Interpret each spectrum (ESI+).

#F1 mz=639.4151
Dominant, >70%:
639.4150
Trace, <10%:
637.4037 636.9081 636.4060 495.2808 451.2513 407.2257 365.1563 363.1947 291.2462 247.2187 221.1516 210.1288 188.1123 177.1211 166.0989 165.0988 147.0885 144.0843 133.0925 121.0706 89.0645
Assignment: Tentative composition C33H60NaO10+. Another ion of the same compound would help confirm this. Retention time: 7.0 min.

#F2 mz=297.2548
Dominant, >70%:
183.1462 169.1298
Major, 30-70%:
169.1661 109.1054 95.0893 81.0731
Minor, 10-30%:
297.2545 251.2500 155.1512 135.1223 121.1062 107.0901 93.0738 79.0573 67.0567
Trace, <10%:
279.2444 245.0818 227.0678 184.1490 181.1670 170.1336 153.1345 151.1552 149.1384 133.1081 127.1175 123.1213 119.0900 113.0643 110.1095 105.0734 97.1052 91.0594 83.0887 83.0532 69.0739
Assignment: Precursor loses CH2O2 to 251.2500. Retention time: 7.0 min.

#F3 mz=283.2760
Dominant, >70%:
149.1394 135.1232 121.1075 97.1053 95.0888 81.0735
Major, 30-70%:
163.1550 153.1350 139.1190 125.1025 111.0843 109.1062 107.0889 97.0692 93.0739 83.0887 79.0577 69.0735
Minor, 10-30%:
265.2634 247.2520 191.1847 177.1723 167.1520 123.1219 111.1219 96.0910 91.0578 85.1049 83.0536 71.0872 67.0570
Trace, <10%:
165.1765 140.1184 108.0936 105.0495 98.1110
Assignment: Precursor loses H2O to 265.2634. By mass alone: 71.0872 C5H11+. Retention time: 7.2 min.

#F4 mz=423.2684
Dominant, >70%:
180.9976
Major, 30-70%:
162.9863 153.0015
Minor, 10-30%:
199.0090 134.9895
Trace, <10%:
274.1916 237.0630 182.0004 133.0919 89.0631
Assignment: Ranked ion formulas (unconfirmed): C23H39N2O3S+ (score 0.11, explains 84%). Retention time: 7.5 min.

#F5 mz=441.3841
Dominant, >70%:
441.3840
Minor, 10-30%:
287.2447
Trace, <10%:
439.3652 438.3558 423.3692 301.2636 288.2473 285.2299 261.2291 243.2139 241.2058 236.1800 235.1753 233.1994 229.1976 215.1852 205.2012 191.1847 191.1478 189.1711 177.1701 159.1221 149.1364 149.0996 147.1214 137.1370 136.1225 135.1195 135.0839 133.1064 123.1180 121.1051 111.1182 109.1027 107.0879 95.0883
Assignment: By mass alone: 123.1180 C9H15+, 111.1182 C8H15+, 109.1027 C8H13+. Retention time: 8.9 min.

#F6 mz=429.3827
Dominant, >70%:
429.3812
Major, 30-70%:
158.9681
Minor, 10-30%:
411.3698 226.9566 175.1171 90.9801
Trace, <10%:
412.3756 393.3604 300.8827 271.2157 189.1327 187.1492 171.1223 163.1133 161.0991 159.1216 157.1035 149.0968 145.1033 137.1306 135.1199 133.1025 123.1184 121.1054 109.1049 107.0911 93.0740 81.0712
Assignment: Precursor loses H2O to 411.3698, 2 H2O to 393.3604. By mass alone: 123.1184 C9H15+, 81.0712 C6H9+. Retention time: 9.4 min.

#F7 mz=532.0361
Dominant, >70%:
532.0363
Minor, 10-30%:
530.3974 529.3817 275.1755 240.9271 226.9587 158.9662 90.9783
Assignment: Reads as inorganic or metal-containing ion. Retention time: 9.6 min.

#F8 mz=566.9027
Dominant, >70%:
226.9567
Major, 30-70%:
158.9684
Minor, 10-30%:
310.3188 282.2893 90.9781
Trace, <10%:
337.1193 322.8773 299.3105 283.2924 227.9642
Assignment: Reads as inorganic or metal-containing ion. Retention time: 9.7 min.

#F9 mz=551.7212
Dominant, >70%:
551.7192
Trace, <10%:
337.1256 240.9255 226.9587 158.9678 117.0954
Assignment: Reads as inorganic or metal-containing ion. This scan alone may not settle the call. Retention time: 9.8 min.

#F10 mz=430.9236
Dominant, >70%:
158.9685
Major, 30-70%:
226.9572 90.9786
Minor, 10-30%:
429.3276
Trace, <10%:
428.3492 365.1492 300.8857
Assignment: Reads as inorganic or metal-containing ion. Retention time: 9.9 min.

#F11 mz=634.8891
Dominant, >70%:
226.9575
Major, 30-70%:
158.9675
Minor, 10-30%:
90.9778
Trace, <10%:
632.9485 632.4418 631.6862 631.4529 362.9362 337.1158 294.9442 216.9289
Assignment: Reads as inorganic or metal-containing ion. Retention time: 10.0 min.

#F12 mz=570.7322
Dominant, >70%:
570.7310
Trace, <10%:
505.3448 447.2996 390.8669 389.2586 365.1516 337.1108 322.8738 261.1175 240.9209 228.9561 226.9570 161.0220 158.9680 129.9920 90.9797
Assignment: Reads as inorganic or metal-containing ion. Retention time: 10.0 min.

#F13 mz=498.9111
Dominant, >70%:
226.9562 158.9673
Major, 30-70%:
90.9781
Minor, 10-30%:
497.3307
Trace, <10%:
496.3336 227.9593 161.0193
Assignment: Reads as inorganic or metal-containing ion. Retention time: 10.1 min.

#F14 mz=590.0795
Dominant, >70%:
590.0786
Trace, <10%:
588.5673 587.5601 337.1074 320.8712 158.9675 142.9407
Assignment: Reads as inorganic or metal-containing ion. Retention time: 10.2 min.

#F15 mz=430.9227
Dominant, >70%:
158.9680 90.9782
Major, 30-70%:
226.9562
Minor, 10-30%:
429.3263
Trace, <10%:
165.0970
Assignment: Reads as inorganic or metal-containing ion. Retention time: 10.4 min.

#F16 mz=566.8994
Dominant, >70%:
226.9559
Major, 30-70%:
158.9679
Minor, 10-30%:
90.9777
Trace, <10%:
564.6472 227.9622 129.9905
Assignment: Reads as inorganic or metal-containing ion. Retention time: 10.6 min.

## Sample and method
Species: Homo sapiens
Mass spectrometer: impact
Study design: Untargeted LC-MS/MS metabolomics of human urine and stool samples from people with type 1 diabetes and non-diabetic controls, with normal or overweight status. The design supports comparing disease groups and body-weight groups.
Material: Urine
Method: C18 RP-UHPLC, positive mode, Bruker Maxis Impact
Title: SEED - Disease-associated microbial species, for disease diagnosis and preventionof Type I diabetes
